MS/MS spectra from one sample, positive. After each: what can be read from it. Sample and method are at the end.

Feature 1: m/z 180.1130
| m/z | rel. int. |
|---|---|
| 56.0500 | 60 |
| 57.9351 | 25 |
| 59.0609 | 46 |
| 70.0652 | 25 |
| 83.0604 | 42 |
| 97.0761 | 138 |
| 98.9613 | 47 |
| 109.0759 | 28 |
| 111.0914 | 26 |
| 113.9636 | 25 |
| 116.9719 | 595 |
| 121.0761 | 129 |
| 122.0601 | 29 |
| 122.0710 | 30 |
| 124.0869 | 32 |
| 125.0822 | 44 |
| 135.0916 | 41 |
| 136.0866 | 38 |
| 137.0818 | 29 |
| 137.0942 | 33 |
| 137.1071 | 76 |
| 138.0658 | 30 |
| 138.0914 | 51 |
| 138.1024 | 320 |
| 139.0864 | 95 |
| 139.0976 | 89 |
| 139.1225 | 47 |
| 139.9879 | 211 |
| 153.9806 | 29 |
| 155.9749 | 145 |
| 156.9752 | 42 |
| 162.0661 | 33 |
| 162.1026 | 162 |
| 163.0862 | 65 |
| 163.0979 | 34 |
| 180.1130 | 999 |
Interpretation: Formula: undetermined. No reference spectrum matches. Retention 4.9 min.

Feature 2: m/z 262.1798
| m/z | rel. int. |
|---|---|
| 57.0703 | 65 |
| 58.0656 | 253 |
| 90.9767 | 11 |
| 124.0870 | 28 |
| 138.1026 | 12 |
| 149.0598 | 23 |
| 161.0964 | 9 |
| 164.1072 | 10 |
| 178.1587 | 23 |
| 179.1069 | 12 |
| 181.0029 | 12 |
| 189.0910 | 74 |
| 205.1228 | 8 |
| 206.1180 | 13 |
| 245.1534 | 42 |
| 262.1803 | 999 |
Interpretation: Formula: undetermined. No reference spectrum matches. Retention 4.9 min.

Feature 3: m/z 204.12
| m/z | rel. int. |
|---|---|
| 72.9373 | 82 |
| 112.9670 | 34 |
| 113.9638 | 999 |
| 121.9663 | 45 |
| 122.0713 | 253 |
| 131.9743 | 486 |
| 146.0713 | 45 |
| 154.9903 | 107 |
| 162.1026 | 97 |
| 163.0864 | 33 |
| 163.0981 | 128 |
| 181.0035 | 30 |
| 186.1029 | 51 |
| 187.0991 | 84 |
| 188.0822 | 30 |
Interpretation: Formula: undetermined. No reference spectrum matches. Retention 4.9 min.

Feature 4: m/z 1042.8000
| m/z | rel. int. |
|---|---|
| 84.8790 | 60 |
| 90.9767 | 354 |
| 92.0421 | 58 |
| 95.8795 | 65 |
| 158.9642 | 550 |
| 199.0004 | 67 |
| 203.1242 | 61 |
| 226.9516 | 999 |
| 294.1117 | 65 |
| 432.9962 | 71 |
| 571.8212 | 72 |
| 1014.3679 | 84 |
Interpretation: Probably not a sample metabolite as such: salt cluster ion, C15H11O26F6Na14+. (p = 0.90). Retention 4.9 min.

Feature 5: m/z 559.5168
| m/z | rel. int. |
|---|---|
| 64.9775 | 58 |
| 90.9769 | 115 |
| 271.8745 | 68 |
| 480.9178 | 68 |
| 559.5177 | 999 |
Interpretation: Reads as inorganic or metal-containing ion. (p = 0.65). Retention 5.0 min.

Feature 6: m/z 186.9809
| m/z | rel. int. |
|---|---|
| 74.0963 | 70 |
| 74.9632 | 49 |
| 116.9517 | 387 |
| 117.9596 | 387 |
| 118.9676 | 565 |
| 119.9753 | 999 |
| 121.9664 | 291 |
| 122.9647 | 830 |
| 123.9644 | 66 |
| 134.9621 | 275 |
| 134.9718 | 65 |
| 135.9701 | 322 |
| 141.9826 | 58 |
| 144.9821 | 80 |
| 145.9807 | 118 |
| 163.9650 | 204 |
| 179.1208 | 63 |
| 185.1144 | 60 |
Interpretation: Reads as inorganic or metal-containing ion. (p = 0.80). Retention 5.0 min.

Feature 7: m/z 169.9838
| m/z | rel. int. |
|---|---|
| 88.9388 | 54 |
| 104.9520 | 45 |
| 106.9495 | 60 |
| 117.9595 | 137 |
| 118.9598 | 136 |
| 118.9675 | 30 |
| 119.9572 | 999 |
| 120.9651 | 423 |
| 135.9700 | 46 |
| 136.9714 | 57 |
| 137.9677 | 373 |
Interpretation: Reads as inorganic or metal-containing ion. (p = 0.80). Retention 5.0 min.

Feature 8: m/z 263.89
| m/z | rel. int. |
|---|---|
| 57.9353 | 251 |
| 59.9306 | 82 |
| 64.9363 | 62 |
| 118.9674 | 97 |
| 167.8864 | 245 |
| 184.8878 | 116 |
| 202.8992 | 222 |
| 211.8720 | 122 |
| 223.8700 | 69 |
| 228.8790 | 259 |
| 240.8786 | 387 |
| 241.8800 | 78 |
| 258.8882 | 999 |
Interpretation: Reads as inorganic or metal-containing ion. (p = 0.80). Retention 5.1 min.

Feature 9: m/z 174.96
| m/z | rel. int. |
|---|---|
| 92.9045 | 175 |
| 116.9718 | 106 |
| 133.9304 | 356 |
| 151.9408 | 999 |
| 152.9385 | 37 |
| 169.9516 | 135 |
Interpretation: Reads as inorganic or metal-containing ion. (p = 0.80). Retention 5.1 min.

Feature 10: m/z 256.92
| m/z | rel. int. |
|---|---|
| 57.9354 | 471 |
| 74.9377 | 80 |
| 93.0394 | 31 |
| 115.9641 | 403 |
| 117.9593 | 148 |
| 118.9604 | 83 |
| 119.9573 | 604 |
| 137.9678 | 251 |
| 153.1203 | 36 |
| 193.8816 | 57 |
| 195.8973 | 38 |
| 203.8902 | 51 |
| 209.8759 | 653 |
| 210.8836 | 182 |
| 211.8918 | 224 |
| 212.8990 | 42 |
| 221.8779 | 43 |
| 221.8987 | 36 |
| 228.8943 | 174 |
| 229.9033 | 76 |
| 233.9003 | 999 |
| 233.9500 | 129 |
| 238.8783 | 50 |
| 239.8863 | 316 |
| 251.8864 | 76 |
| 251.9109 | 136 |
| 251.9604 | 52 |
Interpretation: Reads as inorganic or metal-containing ion. (p = 0.80). Retention 5.1 min.

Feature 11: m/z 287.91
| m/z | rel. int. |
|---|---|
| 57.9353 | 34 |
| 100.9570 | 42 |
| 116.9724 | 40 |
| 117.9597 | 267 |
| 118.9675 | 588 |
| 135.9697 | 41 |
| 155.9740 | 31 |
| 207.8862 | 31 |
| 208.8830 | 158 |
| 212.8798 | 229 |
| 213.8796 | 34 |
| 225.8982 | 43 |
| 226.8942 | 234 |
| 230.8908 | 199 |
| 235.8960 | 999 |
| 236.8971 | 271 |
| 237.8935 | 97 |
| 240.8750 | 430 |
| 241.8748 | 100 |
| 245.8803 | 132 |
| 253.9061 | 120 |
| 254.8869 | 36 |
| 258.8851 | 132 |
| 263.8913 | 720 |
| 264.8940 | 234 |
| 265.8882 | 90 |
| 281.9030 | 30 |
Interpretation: Reads as inorganic or metal-containing ion. (p = 0.80). Retention 5.1 min.

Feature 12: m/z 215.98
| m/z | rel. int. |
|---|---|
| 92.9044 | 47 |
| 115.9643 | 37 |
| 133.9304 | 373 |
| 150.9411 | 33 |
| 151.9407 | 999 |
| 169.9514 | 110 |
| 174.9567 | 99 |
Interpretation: Reads as inorganic or metal-containing ion. (p = 0.80). Retention 5.2 min.

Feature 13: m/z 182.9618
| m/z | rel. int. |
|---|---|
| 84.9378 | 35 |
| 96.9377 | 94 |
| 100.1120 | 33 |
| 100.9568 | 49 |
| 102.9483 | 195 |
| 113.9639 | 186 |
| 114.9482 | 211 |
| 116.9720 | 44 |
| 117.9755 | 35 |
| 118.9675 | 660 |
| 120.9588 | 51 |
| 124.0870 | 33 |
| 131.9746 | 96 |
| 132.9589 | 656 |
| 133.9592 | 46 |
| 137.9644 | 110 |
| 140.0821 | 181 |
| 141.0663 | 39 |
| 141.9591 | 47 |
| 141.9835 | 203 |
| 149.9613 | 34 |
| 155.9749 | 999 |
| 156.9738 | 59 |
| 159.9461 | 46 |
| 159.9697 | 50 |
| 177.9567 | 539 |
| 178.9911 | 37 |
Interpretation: Reads as inorganic or metal-containing ion. (p = 0.80). Retention 9.8 min.

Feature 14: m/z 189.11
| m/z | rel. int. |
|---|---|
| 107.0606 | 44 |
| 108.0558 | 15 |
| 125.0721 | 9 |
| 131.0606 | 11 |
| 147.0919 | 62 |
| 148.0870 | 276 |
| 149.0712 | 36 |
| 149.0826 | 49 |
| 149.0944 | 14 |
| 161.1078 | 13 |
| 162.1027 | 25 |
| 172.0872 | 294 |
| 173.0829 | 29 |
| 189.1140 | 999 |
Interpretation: Formula: undetermined. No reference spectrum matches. Retention 9.9 min.

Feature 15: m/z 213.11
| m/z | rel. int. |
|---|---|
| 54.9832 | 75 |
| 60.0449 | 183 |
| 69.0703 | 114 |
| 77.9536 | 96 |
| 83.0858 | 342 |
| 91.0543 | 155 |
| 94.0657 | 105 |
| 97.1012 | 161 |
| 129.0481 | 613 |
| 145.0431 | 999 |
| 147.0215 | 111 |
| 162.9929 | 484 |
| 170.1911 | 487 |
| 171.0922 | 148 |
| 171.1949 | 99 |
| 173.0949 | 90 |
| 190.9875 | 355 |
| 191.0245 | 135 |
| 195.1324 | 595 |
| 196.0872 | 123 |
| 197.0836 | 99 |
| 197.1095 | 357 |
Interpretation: Formula: undetermined. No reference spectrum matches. Retention 9.9 min.

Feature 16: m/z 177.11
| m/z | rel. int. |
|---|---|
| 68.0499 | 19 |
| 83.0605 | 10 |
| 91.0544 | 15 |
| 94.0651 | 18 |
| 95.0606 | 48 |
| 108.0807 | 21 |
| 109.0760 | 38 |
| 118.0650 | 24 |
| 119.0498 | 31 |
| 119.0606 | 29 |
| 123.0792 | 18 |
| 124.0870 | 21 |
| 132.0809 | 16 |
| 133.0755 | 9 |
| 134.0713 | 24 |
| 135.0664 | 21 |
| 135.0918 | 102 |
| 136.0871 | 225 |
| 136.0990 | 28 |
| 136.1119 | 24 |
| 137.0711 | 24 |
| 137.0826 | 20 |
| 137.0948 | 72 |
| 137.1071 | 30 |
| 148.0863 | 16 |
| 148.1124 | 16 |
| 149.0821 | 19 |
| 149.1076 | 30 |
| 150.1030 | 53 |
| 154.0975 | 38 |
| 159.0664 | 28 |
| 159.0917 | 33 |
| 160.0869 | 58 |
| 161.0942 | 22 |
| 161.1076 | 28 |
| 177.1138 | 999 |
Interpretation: Formula: undetermined. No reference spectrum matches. Retention 9.9 min.

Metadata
MS platform: Q Exactive
This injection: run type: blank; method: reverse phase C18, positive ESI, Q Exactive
Data set: ABX 3D Mouse Plates 1-16
